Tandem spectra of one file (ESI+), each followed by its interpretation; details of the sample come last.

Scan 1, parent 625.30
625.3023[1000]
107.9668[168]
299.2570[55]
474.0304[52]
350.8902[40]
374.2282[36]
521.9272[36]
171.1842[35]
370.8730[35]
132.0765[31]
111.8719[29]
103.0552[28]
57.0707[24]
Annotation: Small ions: 103.0552 C8H7+, 57.0707 C4H9+. No formula scored well. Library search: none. Retention 817 s.

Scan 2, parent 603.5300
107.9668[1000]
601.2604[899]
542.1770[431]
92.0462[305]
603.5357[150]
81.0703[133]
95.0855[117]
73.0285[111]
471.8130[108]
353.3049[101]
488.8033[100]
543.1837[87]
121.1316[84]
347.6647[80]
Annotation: Small ions: 95.0855 C7H11+, 81.0703 C6H9+, 73.0285 C3H5O2+. No formula scored well. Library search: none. Retention 820 s.

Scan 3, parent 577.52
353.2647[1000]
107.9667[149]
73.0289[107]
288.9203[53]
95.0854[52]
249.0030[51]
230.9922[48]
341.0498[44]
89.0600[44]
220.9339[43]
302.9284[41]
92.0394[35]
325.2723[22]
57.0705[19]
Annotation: Small ions: 95.0854 C7H11+, 73.0289 C3H5O2+. No formula scored well. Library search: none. Retention 825 s.

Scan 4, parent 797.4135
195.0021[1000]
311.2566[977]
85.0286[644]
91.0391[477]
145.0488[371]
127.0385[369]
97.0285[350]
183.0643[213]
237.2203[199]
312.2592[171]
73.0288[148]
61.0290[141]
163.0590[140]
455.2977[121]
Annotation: Small ions: 97.0285 C5H5O2+, 91.0391 C3H7O3+, 85.0286 C4H5O2+, 73.0288 C3H5O2+, 61.0290 C2H5O2+. No formula scored well. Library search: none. Retention 835 s.

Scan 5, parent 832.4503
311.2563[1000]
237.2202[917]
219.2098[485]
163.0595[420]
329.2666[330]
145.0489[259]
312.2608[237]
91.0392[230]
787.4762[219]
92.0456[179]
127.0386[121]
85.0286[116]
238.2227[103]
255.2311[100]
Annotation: Small ions: 91.0392 C3H7O3+, 85.0286 C4H5O2+. No formula scored well. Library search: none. Retention 837 s.

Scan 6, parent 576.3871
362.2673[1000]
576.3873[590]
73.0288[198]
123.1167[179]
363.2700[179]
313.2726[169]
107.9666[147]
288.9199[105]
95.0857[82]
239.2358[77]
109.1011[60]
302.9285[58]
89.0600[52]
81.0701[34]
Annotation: Small ions: 123.1167 C9H15+, 109.1011 C8H13+, 95.0857 C7H11+, 89.0600 C4H9O2+, 73.0288 C3H5O2+. No formula scored well. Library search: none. Retention 838 s.

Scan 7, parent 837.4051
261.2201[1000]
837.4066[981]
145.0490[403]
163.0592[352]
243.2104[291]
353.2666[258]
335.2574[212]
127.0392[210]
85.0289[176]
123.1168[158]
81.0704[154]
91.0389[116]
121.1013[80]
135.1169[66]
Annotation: Small ions: 135.1169 C10H15+, 127.0392 C6H7O3+, 123.1168 C9H15+, 121.1013 C9H13+, 91.0389 C3H7O3+, 85.0289 C4H5O2+, 81.0704 C6H9+. No formula scored well. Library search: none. Retention 841 s.

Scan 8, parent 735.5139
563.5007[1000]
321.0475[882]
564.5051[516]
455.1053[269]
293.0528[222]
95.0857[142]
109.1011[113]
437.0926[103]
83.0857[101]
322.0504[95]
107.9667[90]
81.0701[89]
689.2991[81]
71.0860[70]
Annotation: Small ions: 109.1011 C8H13+, 95.0857 C7H11+, 83.0857 C6H11+, 81.0701 C6H9+, 71.0860 C5H11+. No formula scored well. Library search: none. Retention 859 s.

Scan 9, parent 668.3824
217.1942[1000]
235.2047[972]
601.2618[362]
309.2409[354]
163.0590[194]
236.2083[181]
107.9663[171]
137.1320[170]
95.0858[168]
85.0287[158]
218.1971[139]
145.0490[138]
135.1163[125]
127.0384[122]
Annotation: Small ions: 95.0858 C7H11+, 85.0287 C4H5O2+. No formula scored well. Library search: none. Retention 860 s.

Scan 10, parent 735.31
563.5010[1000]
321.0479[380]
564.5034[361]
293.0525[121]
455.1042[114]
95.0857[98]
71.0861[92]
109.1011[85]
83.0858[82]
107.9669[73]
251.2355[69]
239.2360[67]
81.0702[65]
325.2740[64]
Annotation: Small ions: 109.1011 C8H13+, 95.0857 C7H11+, 83.0858 C6H11+, 81.0702 C6H9+, 71.0861 C5H11+. No formula scored well. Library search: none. Retention 861 s.

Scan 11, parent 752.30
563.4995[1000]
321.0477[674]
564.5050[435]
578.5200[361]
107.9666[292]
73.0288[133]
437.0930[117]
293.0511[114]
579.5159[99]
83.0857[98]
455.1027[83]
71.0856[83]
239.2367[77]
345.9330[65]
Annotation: Small ions: 83.0857 C6H11+, 73.0288 C3H5O2+, 71.0856 C5H11+. No formula scored well. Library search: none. Retention 861 s.

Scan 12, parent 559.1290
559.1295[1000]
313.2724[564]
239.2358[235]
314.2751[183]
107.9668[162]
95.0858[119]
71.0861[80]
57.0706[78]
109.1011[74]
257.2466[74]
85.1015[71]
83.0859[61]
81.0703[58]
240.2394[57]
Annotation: Small ions: 109.1011 C8H13+, 95.0858 C7H11+, 85.1015 C6H13+, 83.0859 C6H11+, 81.0703 C6H9+, 71.0861 C5H11+, 57.0706 C4H9+. No formula scored well. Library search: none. Retention 867 s.

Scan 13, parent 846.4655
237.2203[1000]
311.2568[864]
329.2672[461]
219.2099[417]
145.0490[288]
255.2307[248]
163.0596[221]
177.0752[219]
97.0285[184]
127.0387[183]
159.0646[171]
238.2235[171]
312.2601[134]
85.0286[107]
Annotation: Small ions: 97.0285 C5H5O2+, 85.0286 C4H5O2+. No formula scored well. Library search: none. Retention 869 s.

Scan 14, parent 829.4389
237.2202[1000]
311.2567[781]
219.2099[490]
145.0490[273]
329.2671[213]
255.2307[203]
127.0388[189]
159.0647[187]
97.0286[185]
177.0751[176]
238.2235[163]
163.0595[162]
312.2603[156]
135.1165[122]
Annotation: Small ions: 135.1165 C10H15+, 97.0286 C5H5O2+. No formula scored well. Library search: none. Retention 869 s.

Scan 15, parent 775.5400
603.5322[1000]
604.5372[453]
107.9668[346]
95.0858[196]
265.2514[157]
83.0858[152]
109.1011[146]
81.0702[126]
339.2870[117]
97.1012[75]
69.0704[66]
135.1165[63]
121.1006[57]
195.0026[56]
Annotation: Small ions: 135.1165 C10H15+, 109.1011 C8H13+, 97.1012 C7H13+, 95.0858 C7H11+, 83.0858 C6H11+, 81.0702 C6H9+, 69.0704 C5H9+. No formula scored well. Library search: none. Retention 877 s.

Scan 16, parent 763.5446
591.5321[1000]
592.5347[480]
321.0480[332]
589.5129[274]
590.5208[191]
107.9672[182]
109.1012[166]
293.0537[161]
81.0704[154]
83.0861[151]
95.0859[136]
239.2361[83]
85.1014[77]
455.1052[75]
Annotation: Small ions: 109.1012 C8H13+, 95.0859 C7H11+, 85.1014 C6H13+, 83.0861 C6H11+, 81.0704 C6H9+. No formula scored well. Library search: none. Retention 877 s.

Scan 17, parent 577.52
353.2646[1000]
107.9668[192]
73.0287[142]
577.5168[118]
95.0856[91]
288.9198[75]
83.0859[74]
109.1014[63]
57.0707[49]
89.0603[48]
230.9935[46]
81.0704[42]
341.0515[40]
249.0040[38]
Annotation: Small ions: 109.1014 C8H13+, 95.0856 C7H11+, 83.0859 C6H11+, 73.0287 C3H5O2+. No formula scored well. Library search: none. Retention 882 s.

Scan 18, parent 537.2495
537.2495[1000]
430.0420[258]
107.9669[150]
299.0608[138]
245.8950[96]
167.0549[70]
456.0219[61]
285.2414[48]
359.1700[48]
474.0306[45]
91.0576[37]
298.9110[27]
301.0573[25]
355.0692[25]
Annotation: No formula scored well. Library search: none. Retention 883 s.

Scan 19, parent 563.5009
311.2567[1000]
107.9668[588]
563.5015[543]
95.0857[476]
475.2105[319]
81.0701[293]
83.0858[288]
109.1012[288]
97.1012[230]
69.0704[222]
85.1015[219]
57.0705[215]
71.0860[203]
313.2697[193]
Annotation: Small ions: 109.1012 C8H13+, 97.1012 C7H13+, 95.0857 C7H11+, 85.1015 C6H13+, 83.0858 C6H11+, 81.0701 C6H9+, 71.0860 C5H11+, 69.0704 C5H9+, 57.0705 C4H9+. No formula scored well. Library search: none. Retention 886 s.

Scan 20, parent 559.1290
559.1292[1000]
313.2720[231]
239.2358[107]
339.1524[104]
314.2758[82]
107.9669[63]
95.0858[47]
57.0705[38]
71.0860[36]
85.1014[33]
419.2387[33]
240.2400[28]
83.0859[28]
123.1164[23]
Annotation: Small ions: 123.1164 C9H15+, 95.0858 C7H11+, 85.1014 C6H13+, 83.0859 C6H11+, 71.0860 C5H11+, 57.0705 C4H9+. No formula scored well. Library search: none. Retention 890 s.

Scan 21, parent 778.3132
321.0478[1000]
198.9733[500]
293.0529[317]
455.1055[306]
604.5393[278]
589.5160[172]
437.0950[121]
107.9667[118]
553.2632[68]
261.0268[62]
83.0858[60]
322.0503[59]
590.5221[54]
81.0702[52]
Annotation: Small ions: 83.0858 C6H11+, 81.0702 C6H9+. No formula scored well. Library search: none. Retention 896 s.

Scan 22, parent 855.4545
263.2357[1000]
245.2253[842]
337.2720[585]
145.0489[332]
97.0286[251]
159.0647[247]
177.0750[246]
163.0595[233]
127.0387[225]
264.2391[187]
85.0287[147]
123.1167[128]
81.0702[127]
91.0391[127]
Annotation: Small ions: 123.1167 C9H15+, 97.0286 C5H5O2+, 91.0391 C3H7O3+, 85.0287 C4H5O2+, 81.0702 C6H9+. No formula scored well. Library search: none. Retention 900 s.

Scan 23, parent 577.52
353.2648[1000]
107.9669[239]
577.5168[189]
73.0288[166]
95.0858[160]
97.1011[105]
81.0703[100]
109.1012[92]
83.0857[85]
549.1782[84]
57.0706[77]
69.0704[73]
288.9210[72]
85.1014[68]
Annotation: Small ions: 109.1012 C8H13+, 97.1011 C7H13+, 95.0858 C7H11+, 85.1014 C6H13+, 83.0857 C6H11+, 81.0703 C6H9+, 73.0288 C3H5O2+, 69.0704 C5H9+, 57.0706 C4H9+. No formula scored well. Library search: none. Retention 907 s.

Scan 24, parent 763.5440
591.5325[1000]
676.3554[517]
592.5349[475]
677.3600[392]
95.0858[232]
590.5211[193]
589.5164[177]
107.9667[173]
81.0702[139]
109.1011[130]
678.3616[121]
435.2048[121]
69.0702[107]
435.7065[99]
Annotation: Small ions: 109.1011 C8H13+, 95.0858 C7H11+, 81.0702 C6H9+, 69.0702 C5H9+. No formula scored well. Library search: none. Retention 910 s.

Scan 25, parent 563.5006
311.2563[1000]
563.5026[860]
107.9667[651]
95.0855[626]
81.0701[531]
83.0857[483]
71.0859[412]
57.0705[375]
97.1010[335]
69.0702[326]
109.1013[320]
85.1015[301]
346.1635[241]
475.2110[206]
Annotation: Small ions: 109.1013 C8H13+, 97.1010 C7H13+, 95.0855 C7H11+, 85.1015 C6H13+, 83.0857 C6H11+, 81.0701 C6H9+, 71.0859 C5H11+, 69.0702 C5H9+, 57.0705 C4H9+. No formula scored well. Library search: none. Retention 912 s.

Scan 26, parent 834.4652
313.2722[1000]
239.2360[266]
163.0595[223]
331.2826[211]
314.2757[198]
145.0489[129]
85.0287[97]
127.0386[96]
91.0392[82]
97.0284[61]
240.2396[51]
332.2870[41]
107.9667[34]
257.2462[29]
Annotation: Small ions: 91.0392 C3H7O3+, 85.0287 C4H5O2+. No formula scored well. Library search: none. Retention 915 s.

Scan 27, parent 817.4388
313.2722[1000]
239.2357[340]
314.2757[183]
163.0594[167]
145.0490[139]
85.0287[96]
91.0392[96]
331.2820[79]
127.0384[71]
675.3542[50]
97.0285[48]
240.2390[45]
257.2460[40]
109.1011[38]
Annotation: Small ions: 91.0392 C3H7O3+, 85.0287 C4H5O2+. No formula scored well. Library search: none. Retention 915 s.

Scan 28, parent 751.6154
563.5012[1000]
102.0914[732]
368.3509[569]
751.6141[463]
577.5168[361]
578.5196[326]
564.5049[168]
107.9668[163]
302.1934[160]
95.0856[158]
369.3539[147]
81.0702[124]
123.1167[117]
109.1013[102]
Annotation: Small ions: 123.1167 C9H15+, 109.1013 C8H13+, 95.0856 C7H11+, 81.0702 C6H9+. No formula scored well. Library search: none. Retention 918 s.

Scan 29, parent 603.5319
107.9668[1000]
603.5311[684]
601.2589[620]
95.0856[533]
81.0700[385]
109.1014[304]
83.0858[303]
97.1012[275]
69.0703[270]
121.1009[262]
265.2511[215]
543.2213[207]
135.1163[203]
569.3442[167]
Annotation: Small ions: 121.1009 C9H13+, 109.1014 C8H13+, 97.1012 C7H13+, 95.0856 C7H11+, 83.0858 C6H11+, 81.0700 C6H9+, 69.0703 C5H9+. No formula scored well. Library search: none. Retention 918 s.

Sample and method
Species: Nostoc punctiforme
Mass spectrometer: Q Exactive
Preparation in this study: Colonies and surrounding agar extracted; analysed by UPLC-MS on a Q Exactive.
Sample metadata: extract: colony and surrounding agar; genotype: pks2 knockout; strain: ATCC 29133 (PCC 73102)
Dataset: Nostoc punctiforme ATCC 29133
